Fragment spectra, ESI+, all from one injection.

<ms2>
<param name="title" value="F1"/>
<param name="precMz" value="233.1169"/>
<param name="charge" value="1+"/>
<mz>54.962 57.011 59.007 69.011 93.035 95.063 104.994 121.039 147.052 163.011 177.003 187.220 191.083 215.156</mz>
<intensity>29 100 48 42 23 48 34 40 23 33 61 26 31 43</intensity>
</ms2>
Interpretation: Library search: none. No confident formula. tR 46.2 min.

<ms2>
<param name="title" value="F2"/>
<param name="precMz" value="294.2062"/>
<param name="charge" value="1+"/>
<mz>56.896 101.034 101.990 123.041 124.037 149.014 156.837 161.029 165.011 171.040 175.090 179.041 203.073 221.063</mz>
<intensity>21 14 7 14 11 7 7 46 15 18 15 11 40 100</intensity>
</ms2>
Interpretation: Tentative composition C17H28NO3+. Some main peaks are unassigned, so the spectrum may be mixed. tR 46.2 min.

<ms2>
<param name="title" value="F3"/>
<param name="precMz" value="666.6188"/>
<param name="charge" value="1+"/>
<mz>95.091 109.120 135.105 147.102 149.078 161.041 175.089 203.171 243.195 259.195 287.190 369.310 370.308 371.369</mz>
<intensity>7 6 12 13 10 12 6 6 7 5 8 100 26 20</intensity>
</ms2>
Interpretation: Ion formula C45H80NO2+; adduct and structure open. A better scan would help confirm this. Some main peaks are unassigned, so the spectrum may be mixed. tR 46.2 min.

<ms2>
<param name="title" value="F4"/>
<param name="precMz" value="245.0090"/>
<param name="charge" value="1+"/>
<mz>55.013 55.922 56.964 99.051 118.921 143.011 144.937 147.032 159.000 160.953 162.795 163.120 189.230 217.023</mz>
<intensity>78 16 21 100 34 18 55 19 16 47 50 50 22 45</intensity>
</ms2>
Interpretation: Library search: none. No confident formula. Precursor loses H3PO4 to 147.032. tR 46.2 min.

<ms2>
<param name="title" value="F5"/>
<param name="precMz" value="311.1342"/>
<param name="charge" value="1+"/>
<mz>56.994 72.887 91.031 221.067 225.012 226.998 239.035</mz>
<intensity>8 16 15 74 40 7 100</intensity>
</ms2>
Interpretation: Likely siloxane background ion. A better scan would help confirm this. tR 46.2 min.

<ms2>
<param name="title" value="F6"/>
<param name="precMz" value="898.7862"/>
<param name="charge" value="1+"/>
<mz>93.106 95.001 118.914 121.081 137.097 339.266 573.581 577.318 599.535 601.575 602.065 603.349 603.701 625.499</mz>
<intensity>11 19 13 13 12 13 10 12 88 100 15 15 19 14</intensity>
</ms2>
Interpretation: Likely formula C57H100O6 ([M+NH4]+, ion C57H104NO6+). tR 46.1 min.

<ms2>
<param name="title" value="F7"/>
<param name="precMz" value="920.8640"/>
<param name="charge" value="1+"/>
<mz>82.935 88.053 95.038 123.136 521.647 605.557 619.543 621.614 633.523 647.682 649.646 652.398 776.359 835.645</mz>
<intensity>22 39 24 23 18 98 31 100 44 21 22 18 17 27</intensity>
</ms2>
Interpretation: Tentative composition C58H114NO6+. tR 46.2 min.

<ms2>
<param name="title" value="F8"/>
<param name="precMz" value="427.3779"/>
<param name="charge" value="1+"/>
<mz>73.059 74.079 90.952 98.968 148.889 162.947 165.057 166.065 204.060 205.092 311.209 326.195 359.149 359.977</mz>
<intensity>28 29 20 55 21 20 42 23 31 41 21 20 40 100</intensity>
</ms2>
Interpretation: Ion formula C26H51O4+; adduct and structure open. A better scan would help confirm this. Some main peaks are unassigned, so the spectrum may be mixed. tR 46.2 min.

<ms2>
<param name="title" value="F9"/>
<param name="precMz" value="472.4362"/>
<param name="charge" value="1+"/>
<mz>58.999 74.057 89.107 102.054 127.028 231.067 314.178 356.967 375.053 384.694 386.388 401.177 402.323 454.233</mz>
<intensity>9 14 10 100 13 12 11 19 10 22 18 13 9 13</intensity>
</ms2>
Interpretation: Tentative composition C28H58NO4+. tR 46.2 min.

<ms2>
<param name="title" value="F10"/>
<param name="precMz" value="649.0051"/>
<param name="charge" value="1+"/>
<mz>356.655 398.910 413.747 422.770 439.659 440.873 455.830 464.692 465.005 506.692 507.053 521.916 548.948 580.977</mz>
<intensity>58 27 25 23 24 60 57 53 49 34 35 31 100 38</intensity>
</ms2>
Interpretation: Likely inorganic or metal-containing ion. tR 46.2 min.

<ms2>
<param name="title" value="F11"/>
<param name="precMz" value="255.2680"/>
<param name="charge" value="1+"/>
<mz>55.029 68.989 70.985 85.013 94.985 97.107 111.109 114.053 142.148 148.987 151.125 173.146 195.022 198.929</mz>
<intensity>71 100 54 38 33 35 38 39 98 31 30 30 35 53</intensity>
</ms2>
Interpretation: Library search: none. No confident formula. tR 46.2 min.

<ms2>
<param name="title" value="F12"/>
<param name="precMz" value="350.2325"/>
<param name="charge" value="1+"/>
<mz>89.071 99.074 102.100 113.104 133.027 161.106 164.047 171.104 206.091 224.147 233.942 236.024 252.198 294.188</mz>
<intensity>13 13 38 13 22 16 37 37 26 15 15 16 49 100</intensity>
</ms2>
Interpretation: Tentative composition C20H32NO4+. A better scan would help confirm this. tR 46.2 min.

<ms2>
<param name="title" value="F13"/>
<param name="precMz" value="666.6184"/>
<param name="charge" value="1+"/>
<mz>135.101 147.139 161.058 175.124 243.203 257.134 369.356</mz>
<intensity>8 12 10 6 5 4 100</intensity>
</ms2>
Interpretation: Ion formula C45H80NO2+; adduct and structure open. Some main peaks are unassigned, so the spectrum may be mixed. tR 46.1 min.

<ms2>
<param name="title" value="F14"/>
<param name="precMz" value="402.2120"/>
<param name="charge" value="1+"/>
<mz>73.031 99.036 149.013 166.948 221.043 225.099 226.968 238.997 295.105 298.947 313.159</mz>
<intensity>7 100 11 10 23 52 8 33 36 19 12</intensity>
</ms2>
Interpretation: Likely siloxane background ion. A better scan would help confirm this. tR 46.2 min.

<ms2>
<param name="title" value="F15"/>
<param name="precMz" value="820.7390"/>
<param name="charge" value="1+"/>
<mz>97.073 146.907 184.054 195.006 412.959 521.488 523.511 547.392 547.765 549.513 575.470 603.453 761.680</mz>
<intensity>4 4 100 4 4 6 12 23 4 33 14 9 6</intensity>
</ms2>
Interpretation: Tentative composition C51H98NO6+. A better scan would help confirm this. Some main peaks are unassigned, so the spectrum may be mixed. tR 46.2 min.

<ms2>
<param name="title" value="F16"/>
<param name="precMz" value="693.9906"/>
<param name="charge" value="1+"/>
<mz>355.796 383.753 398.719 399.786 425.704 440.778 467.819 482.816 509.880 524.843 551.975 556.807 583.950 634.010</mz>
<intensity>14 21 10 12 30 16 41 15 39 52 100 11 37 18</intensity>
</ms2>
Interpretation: Likely inorganic or metal-containing ion. tR 46.2 min.

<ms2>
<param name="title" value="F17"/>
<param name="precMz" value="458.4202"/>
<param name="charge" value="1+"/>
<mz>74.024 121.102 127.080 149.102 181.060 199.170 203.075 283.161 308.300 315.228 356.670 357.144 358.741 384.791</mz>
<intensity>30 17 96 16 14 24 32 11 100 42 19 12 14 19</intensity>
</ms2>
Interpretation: Tentative composition C27H56NO4+. Some main peaks are unassigned, so the spectrum may be mixed. tR 46.2 min.

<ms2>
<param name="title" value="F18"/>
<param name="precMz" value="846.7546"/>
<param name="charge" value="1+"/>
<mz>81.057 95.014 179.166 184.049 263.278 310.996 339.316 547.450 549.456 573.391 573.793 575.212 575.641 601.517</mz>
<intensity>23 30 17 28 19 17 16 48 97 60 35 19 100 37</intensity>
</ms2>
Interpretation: Tentative composition C53H100NO6+. tR 46.2 min.

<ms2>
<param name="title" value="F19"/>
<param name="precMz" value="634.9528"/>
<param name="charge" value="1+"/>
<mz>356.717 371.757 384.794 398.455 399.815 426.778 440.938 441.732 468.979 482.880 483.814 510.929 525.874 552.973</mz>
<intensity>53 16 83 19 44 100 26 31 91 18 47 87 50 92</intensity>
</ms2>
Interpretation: Likely inorganic or metal-containing ion. tR 46.2 min.

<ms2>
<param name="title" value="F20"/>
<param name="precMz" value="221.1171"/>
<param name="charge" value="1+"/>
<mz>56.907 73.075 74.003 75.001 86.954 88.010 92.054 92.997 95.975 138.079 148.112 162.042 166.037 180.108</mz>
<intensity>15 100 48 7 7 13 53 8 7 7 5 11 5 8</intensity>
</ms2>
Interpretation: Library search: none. No confident formula. Precursor loses C3H9N to 162.042. tR 46.2 min.

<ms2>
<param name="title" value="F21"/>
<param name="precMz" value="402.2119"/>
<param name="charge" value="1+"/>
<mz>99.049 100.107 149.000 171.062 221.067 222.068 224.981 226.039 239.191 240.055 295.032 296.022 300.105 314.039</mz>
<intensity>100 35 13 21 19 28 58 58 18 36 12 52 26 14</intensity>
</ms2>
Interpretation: Likely siloxane background ion. A better scan would help confirm this. tR 46.2 min.

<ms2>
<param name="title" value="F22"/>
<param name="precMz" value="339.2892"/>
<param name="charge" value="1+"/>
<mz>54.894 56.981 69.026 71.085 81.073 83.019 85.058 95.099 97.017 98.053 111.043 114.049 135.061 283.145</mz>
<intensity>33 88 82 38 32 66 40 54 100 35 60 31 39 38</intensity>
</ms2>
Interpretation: Tentative composition C21H39O3+. A better scan would help confirm this. Some main peaks are unassigned, so the spectrum may be mixed. tR 46.2 min.

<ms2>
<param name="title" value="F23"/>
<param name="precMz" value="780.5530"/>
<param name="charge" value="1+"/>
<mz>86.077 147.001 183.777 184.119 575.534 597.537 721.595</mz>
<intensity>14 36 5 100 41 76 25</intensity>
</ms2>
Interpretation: Tentative composition C42H80NNaO8P+. This ion alone may not settle the call. Some main peaks are unassigned, so the spectrum may be mixed. tR 46.2 min.

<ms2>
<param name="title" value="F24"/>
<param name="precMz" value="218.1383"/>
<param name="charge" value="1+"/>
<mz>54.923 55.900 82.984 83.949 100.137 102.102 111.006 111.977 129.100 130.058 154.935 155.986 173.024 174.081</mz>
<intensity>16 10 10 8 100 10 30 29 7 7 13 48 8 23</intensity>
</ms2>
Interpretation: Tentative composition C10H20NO4+. A better scan would help confirm this. Some main peaks are unassigned, so the spectrum may be mixed. tR 46.1 min.

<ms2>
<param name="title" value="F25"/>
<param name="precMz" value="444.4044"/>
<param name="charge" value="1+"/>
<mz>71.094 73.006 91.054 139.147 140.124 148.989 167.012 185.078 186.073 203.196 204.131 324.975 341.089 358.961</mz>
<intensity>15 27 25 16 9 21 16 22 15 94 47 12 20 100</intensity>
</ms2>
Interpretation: Ion formula C26H54NO4+; adduct and structure open. A better scan would help confirm this. Some main peaks are unassigned, so the spectrum may be mixed. tR 46.1 min.

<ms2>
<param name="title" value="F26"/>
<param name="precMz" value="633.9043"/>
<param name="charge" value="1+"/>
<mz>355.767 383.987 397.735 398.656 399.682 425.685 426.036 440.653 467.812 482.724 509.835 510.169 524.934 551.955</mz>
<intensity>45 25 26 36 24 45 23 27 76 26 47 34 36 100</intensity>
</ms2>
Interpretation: Likely inorganic or metal-containing ion. tR 46.2 min.

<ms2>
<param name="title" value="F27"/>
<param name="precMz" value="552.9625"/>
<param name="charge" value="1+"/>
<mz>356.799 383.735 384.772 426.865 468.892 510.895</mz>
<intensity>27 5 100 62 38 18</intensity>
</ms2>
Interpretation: Likely inorganic or metal-containing ion. tR 46.2 min.

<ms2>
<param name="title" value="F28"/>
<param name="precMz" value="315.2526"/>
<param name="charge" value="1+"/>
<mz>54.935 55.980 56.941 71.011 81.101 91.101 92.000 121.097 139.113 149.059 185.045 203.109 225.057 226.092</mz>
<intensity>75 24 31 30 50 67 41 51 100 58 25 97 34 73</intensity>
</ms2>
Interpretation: Ion formula C18H35O4+; adduct and structure open. A better scan would help confirm this. Some main peaks are unassigned, so the spectrum may be mixed. tR 46.2 min.

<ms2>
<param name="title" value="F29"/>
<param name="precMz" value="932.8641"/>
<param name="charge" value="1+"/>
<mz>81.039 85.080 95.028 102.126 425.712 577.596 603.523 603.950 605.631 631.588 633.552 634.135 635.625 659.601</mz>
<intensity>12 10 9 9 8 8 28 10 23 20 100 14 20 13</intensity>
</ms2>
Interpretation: Tentative composition C59H114NO6+. Some main peaks are unassigned, so the spectrum may be mixed. tR 46.1 min.

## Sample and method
Organism: Homo sapiens
Acquired on: Orbitrap Eclipse
Material: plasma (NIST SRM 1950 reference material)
Method: MS/MS in quadrupole linear ion trap
Data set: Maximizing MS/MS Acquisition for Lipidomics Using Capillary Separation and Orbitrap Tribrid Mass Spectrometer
